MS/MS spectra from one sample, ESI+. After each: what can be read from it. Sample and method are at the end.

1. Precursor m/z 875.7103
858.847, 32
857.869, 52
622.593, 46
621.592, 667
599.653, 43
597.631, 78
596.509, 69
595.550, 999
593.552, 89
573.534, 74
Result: Composition C55H96NaO6+; not identified further. A better scan would help confirm this. Elutes at 26.8 min.

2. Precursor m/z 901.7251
883.893, 134
645.603, 48 <C39H81O6+>
624.608, 75
623.599, 661 <C40H79O4+>
622.602, 112
621.599, 999 <C44H77O+>
620.603, 65
619.557, 561
601.634, 59
599.627, 64
597.567, 52
Result: Tentative composition C57H98NaO6+. Elutes at 27.0 min.

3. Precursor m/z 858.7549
841.755, 999 <C54H99NO5+•>
823.765, 73
601.540, 22
599.549, 450
587.548, 42
573.528, 44
563.512, 67
561.525, 529 <C37H69O3+>
559.578, 68
Result: Composition C54H100NO6+; not identified further. Class: Glycerolipids. A better scan would help confirm this. Elutes at 27.0 min.

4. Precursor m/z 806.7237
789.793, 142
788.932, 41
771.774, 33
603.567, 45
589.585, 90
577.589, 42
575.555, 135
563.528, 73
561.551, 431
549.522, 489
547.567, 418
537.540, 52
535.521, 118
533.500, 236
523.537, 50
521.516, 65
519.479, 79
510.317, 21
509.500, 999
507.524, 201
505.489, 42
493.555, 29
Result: Tentative composition C50H96NO6+. Elutes at 27.1 min.

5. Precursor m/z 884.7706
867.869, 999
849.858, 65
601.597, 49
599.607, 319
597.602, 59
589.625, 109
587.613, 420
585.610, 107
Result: Tentative composition C56H102NO6+. A better scan would help confirm this. Much of the strong signal is not assigned to this ion. Elutes at 27.1 min.

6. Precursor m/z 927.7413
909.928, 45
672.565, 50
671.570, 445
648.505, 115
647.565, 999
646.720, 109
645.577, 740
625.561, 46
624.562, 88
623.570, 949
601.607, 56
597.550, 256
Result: Composition C59H100NaO6+; not identified further. A better scan would help confirm this. Elutes at 27.2 min.

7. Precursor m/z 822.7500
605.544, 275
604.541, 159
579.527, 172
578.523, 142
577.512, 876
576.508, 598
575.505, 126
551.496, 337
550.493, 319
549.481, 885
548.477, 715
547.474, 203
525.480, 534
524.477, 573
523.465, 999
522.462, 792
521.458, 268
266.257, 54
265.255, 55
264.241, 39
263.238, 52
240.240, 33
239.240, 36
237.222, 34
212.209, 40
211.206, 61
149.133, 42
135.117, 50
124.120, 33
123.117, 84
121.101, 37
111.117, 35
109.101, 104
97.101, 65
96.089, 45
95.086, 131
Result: Tentative composition C51H100NO6+. A better scan would help confirm this. Elutes at 27.2 min.

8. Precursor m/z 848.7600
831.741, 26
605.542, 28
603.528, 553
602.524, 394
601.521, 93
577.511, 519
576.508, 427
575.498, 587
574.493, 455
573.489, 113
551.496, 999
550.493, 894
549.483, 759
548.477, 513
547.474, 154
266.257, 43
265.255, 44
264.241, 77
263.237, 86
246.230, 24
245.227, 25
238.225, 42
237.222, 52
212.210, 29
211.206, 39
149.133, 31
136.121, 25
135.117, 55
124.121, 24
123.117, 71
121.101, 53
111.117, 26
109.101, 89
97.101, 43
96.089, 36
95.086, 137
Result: Composition C53H100NO6+; not identified further. What was isolated is the M+2 isotope of that ion. Elutes at 27.2 min.

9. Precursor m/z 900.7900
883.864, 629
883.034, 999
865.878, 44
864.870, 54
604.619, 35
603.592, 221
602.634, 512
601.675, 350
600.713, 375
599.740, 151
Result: Tentative composition C57H104NO6+. What was isolated is the M+2 isotope of that ion. Elutes at 27.3 min.

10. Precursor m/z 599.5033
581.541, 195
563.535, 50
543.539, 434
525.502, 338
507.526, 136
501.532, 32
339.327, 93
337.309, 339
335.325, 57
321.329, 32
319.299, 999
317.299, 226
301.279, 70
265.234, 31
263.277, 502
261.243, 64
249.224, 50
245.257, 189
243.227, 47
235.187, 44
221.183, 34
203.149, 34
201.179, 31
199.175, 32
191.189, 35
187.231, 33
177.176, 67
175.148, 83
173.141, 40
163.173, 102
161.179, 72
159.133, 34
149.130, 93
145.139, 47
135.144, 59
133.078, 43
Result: Tentative composition C39H67O4+. Elutes at 27.3 min.

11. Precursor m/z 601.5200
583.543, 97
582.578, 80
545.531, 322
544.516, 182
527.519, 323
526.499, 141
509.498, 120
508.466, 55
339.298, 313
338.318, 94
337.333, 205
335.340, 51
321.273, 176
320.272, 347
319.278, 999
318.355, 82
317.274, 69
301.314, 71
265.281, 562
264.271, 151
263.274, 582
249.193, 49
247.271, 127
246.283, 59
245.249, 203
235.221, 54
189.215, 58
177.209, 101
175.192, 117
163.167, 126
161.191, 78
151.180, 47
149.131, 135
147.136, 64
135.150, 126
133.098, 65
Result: Tentative composition C39H69O4+. Elutes at 27.3 min.

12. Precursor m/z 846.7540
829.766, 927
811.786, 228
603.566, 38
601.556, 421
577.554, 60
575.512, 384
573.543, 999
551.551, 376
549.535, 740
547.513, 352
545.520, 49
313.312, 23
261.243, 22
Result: Tentative composition C53H100NO6+. Elutes at 27.4 min.

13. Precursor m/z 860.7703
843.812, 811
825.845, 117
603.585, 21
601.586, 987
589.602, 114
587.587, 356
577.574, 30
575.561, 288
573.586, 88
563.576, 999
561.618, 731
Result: Tentative composition C54H102NO6+. A better scan would help confirm this. Elutes at 27.5 min.

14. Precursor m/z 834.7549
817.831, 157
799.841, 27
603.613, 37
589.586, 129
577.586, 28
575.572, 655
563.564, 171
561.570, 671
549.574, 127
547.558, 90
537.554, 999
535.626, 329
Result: Composition C52H100NO6+; not identified further. A better scan would help confirm this. Elutes at 27.5 min.

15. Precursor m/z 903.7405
903.743, 999 <C57H100NaO6+ precursor>
648.507, 10
647.502, 35 <C41H68NaO4+>
626.523, 20
625.518, 73
624.505, 36
623.503, 128
622.491, 34
621.487, 112
620.474, 8
619.472, 32 <C39H64NaO4+>
604.539, 14
603.536, 45
602.524, 29
601.520, 95
600.508, 21
599.505, 72 <C39H67O4+>
598.492, 10
597.488, 38
575.505, 20
571.470, 5
303.230, 7 <C18H32NaO2+>
301.215, 6 <C18H30NaO2+>
265.253, 9 <C18H33O+>
263.238, 12 <C18H31O+>
163.149, 6 <C12H19+>
149.133, 5 <C11H17+>
135.117, 9 <C10H15+>
123.117, 8 <C9H15+>
121.101, 11 <C9H13+>
109.101, 12 <C8H13+>
107.085, 6 <C8H11+>
97.101, 5 <C7H13+>
95.085, 16 <C7H11+>
93.070, 7 <C7H9+>
Result: Ion C57H100NaO6+, likely [M+Na]+ of C57H100O6; structure open. Elutes at 27.5 min.

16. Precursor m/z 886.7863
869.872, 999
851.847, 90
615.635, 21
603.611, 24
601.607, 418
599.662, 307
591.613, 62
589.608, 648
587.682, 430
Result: Composition C56H104NO6+; not identified further. A better scan would help confirm this. Elutes at 27.5 min.

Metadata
Organism: Homo sapiens
Instrument: LTQ Velos ETD
Study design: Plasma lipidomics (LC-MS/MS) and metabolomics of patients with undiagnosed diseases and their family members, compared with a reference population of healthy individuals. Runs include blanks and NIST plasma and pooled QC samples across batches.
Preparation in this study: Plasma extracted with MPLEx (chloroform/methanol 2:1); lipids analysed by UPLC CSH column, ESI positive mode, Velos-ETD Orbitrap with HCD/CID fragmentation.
Material: blood plasma
Method: LC-MS/MS lipidomics, positive mode
Project: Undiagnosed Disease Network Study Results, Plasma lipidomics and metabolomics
